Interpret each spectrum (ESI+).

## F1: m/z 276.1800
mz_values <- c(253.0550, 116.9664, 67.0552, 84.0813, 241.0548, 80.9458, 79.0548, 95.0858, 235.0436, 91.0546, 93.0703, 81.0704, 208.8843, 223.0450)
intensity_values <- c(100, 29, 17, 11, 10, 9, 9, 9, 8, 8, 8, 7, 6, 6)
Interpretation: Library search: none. No formula scored well. By mass alone: 95.0858 C7H11+, 93.0703 C7H9+, 91.0546 C7H7+, 84.0813 C5H10N+, 81.0704 C6H9+, 79.0548 C6H7+, 67.0552 C5H7+. RT 237 s.

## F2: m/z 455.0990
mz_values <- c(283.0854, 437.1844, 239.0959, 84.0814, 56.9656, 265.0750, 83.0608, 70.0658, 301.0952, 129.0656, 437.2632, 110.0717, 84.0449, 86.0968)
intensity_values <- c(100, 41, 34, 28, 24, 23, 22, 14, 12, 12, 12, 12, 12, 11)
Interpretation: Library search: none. No formula scored well. By mass alone: 86.0968 C5H12N+, 84.0814 C5H10N+, 84.0449 C4H6NO+, 83.0608 C4H7N2+, 70.0658 C4H8N+. RT 237 s.

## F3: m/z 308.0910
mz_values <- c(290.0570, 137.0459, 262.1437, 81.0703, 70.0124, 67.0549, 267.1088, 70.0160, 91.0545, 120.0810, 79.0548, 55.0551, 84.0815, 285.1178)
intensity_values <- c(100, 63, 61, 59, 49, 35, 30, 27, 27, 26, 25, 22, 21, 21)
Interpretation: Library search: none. No formula scored well. By mass alone: 120.0810 C8H10N+, 91.0545 C7H7+, 84.0815 C5H10N+, 81.0703 C6H9+, 79.0548 C6H7+, 67.0549 C5H7+, 55.0551 C4H7+. RT 238 s.

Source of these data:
Organism: Papio
Acquired on: Q Exactive
Study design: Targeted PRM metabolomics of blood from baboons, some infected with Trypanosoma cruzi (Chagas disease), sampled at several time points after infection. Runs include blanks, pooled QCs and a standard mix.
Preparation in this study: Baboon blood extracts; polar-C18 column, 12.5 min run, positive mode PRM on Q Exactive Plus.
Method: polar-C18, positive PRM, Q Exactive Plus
Material: blood
Project: Massive UTEP BB Pos PRM 04192019
MassIVE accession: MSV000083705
